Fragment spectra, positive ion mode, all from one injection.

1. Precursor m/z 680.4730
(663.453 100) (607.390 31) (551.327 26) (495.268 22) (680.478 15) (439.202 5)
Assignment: Precursor loses NH3 to 663.453. Likely Tris(2,4-di-tert-butylphenyl)phosphate, CC(C)(C)c1ccc(OP(=O)(Oc2ccc(C(C)(C)C)cc2C(C)(C)C)Oc2ccc(C(C)(C)C)cc2C(C)(C)C)c(C(C)(C)C)c1 or a close isomer (C42H63O4P, [M+NH4]+). Likely class: Organic phosphoric acids and derivatives. Elutes at 13.0 min.
Possible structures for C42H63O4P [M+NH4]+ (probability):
- Tris(2,4-di-tert-butylphenyl)phosphate, CC(C)(C)c1ccc(OP(=O)(Oc2ccc(C(C)(C)C)cc2C(C)(C)C)Oc2ccc(C(C)(C)C)cc2C(C)(C)C)c(C(C)(C)C)c1, p=0.36
- tris(3,5-ditert-butylphenyl) phosphate, CC(C)(C)c1cc(OP(=O)(Oc2cc(C(C)(C)C)cc(C(C)(C)C)c2)Oc2cc(C(C)(C)C)cc(C(C)(C)C)c2)cc(C(C)(C)C)c1, p=0.04
- something else, p=0.60

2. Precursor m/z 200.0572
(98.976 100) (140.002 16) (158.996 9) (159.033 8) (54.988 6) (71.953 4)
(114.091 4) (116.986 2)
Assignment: Likely calcium adduct ion: CaC7H14NO3+. Elutes at 16.2 min.

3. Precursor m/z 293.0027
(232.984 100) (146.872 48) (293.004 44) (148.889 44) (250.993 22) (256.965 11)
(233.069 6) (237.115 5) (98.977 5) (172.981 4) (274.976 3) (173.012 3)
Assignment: Likely inorganic or metal-containing ion. Elutes at 18.4 min.

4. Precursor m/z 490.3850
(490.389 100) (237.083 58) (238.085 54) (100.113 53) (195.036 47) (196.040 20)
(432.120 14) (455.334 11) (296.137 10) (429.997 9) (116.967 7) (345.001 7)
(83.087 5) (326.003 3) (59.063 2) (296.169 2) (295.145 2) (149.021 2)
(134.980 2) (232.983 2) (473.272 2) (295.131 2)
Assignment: Fragments with one fitting formula: 100.113 C6H14N+, 83.087 C6H11+. No confident formula. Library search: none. Elutes at 13.9 min.

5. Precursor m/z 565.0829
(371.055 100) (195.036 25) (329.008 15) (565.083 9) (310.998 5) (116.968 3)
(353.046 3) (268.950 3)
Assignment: Formula candidates: C27H22N2O8PS+ (score 0.13, explains 100%). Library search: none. Elutes at 17.7 min.

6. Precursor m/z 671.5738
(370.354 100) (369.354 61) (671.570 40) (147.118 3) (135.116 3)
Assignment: Best ion formula, uncertain: C45H76NaO2+. Elutes at 11.3 min.

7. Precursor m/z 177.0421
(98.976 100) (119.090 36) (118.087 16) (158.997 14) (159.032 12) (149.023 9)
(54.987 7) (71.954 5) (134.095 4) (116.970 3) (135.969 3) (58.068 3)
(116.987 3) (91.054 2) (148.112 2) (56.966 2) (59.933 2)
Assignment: Likely metal adduct ion. Elutes at 17.8 min.

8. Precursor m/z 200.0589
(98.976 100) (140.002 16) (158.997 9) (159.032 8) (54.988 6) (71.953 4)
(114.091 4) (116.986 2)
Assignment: Likely calcium adduct ion: CaC7H14NO3+. Elutes at 15.6 min.

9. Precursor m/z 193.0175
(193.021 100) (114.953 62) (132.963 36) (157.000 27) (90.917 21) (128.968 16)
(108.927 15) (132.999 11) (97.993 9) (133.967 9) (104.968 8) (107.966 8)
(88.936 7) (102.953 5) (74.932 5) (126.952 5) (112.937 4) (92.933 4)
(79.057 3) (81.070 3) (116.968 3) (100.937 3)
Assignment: Likely inorganic or metal-containing ion. Elutes at 16.8 min.

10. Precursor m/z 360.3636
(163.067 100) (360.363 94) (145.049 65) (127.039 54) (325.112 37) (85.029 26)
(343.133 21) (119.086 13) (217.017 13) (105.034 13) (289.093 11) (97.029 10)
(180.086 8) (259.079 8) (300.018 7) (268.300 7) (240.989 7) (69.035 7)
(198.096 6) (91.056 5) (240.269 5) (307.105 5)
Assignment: Fragments with one fitting formula: 119.086 C9H11+, 91.056 C7H7+, 85.029 C4H5O2+, 69.035 C4H5O+. No confident formula. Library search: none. Elutes at 15.0 min.

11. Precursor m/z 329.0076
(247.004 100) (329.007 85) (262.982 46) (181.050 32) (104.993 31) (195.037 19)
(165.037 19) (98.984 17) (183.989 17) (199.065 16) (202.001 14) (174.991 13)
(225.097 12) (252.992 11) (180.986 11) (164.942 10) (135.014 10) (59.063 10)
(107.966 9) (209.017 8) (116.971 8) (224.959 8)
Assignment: Formula candidates: C11H9N2O8S+ (score 0.46, explains 75%). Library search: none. Elutes at 17.8 min.

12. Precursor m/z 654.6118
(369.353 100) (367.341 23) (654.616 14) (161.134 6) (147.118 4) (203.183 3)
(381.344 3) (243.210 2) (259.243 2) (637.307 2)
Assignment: Fragments with one fitting formula: 161.134 C12H17+. No confident formula. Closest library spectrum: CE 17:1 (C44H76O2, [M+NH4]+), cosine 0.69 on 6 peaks; too weak to name it. Elutes at 10.9 min.

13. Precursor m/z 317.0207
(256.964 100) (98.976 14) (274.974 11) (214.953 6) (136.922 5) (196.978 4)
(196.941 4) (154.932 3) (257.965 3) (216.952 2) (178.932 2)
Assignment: Likely inorganic or metal-containing ion. Elutes at 18.0 min.

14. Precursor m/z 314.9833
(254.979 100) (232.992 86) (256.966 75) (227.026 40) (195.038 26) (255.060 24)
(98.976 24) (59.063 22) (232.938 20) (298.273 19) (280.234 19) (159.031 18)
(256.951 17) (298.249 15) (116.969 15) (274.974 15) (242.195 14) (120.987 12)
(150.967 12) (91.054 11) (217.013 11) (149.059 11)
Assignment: Fragments with one fitting formula: 91.054 C7H7+. Formula candidates: C10H7F3KN2O2S+ (score 0.49, explains 64%). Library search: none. Elutes at 14.6 min.

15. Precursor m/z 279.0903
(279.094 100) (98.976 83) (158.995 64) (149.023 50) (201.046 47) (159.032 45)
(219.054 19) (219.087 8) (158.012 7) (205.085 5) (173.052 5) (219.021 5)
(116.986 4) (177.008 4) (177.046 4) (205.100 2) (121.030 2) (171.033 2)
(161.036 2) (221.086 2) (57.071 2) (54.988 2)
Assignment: Likely metal adduct ion. Elutes at 11.2 min.

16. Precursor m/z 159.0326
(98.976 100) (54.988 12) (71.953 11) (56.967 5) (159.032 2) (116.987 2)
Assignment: Likely inorganic or metal-containing ion. Elutes at 18.0 min.

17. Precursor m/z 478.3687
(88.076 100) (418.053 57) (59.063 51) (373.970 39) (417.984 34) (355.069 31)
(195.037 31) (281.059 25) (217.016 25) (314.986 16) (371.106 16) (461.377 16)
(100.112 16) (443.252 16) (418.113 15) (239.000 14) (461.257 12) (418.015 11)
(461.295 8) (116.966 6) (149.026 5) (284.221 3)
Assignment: Fragments with one fitting formula: 100.112 C6H14N+, 88.076 C4H10NO+. No confident formula. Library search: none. Elutes at 13.3 min.

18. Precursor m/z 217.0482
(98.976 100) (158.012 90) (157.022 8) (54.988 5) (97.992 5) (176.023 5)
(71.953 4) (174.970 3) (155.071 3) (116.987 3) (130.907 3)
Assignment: Formula candidates: C7H10ClN4O2+ (score 0.40, explains 67%). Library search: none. Elutes at 17.7 min.

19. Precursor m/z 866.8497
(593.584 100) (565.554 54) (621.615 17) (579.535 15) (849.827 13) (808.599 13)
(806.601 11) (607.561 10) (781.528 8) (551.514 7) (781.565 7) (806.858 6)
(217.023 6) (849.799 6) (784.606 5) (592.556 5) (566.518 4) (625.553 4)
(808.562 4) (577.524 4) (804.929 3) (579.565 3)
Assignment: Precursor loses NH3 to 849.827. No confident formula. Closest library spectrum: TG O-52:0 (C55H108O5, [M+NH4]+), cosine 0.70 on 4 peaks; too weak to name it. Elutes at 11.6 min.

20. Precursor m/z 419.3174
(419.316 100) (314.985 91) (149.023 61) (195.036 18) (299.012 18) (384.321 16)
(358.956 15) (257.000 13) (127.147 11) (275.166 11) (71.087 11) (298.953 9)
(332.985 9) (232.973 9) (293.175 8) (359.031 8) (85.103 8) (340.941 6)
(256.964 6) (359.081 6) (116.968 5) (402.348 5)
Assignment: Best ion formula, uncertain: C26H43O4+. Elutes at 17.6 min.

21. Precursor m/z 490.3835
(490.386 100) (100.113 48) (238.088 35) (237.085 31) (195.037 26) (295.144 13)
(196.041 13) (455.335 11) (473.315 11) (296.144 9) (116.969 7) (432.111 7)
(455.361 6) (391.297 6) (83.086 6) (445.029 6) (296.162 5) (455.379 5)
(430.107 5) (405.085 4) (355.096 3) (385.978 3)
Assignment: Fragments with one fitting formula: 100.113 C6H14N+, 83.086 C6H11+. No confident formula. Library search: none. Elutes at 11.6 min.

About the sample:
Sample origin: Homo sapiens
Treatment: electroconvulsive therapy
Clinical group: treatment-resistant depression
Method: QTOF positive mode
Time: about 3 weeks, before tenth ECT
Material: blood plasma
Data set: Metabolomics Workbench ST000775 - GNPS - Michigan Biomarkers for Refractory Depression (Bluebird) metabolomics pilot study
Tags: Metabolomics Workbench, ST000775, MS analysis
